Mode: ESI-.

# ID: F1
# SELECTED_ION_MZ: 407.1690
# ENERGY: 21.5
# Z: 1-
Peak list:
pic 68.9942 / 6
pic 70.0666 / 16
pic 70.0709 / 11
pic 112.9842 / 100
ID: Ion formula C19H26F3O6-; adduct and structure open. Another ion of the same compound would help confirm this. RT = 31.7 min

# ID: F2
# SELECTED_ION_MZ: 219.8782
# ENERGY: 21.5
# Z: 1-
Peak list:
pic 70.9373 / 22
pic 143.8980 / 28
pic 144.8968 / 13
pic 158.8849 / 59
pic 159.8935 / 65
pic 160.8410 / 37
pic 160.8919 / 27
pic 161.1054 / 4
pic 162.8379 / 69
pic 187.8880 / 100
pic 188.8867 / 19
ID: Reads as inorganic or metal-containing ion. RT = 31.8 min

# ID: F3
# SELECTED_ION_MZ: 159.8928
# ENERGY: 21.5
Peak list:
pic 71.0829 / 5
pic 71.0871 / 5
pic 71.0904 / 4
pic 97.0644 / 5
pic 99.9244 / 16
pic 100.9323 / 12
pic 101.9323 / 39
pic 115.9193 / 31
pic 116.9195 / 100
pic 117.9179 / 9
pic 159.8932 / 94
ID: Reads as inorganic or metal-containing ion. The spectrum may be mixed. RT = 31.8 min

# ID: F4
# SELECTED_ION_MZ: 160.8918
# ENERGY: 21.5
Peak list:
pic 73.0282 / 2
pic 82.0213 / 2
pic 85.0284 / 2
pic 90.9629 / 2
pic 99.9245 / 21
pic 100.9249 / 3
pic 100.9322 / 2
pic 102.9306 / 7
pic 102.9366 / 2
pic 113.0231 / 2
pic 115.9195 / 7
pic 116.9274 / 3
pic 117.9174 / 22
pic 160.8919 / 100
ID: Reads as inorganic or metal-containing ion. The spectrum may be mixed. RT = 31.8 min

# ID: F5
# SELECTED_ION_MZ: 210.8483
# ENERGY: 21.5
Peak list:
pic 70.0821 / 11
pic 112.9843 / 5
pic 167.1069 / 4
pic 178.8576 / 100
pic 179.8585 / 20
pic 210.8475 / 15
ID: Reads as inorganic or metal-containing ion. RT = 31.7 min

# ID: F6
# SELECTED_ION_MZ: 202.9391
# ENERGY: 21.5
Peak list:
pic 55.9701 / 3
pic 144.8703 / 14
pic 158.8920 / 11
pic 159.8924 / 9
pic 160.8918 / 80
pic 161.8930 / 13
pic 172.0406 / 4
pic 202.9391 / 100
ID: Reads as inorganic or metal-containing ion. RT = 31.8 min

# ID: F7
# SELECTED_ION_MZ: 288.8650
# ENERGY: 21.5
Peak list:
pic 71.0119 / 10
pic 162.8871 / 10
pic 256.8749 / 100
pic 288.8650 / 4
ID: Reads as inorganic or metal-containing ion. A better scan would help confirm this. RT = 31.8 min

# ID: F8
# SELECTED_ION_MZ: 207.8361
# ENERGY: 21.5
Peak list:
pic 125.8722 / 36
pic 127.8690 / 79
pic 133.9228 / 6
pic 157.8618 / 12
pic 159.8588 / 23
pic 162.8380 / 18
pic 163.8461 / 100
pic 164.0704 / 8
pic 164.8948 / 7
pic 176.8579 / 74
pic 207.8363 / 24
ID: Reads as inorganic or metal-containing ion. The spectrum may be mixed. RT = 31.8 min

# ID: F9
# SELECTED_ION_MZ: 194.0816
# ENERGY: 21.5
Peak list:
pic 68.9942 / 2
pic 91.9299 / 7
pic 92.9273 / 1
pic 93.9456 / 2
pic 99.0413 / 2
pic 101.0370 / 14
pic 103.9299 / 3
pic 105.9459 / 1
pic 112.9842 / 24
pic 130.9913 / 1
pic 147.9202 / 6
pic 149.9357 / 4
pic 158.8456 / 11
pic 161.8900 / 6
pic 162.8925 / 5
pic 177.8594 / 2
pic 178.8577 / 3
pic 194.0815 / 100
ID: Reads as inorganic or metal-containing ion. A better scan would help confirm this. The spectrum may be mixed. RT = 31.7 min

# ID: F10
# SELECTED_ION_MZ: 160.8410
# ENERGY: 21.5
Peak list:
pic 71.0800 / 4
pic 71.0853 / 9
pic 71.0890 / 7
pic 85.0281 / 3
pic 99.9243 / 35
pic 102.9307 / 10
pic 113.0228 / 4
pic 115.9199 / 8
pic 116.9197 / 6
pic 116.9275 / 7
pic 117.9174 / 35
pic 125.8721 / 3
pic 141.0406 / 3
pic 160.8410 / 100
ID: Reads as inorganic or metal-containing ion. The spectrum may be mixed. RT = 31.8 min

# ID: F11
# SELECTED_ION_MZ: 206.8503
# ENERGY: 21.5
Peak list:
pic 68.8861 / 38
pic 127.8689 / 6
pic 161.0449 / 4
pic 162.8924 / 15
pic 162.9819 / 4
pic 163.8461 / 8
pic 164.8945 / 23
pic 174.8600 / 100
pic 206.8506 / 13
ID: Reads as inorganic or metal-containing ion. The spectrum may be mixed. RT = 31.7 min

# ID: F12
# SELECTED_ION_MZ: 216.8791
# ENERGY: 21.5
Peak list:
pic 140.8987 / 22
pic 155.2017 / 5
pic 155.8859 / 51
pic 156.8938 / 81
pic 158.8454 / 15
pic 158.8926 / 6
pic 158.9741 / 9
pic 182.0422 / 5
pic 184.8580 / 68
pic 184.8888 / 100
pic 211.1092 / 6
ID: Reads as inorganic or metal-containing ion. RT = 31.7 min

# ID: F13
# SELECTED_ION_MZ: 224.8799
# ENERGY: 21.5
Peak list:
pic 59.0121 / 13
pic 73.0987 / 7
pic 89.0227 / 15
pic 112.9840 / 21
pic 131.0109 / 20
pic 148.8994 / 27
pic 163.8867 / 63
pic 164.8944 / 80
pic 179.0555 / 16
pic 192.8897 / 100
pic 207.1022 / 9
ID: Reads as inorganic or metal-containing ion. The spectrum may be mixed. RT = 31.8 min

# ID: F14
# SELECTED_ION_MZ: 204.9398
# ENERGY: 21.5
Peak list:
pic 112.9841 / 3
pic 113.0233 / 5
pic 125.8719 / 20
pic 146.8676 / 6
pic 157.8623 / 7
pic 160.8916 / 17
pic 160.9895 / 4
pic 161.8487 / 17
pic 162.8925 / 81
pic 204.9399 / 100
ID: Reads as inorganic or metal-containing ion. RT = 31.7 min

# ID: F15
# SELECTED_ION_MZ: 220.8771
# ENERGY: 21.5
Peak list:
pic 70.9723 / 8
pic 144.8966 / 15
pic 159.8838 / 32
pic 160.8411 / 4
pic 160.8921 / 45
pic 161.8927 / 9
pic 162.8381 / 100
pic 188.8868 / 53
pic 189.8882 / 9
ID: Reads as inorganic or metal-containing ion. RT = 31.8 min

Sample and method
Organism or sample type: Solanum lycopersicum
MS platform: Thermo Q Exactive Plus Orbitrap
Treatment: control (no waterlogging)
Strain: Moneymaker
Method: C30 reversed phase, negative mode
Extract: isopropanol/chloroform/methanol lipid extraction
Material: roots
Run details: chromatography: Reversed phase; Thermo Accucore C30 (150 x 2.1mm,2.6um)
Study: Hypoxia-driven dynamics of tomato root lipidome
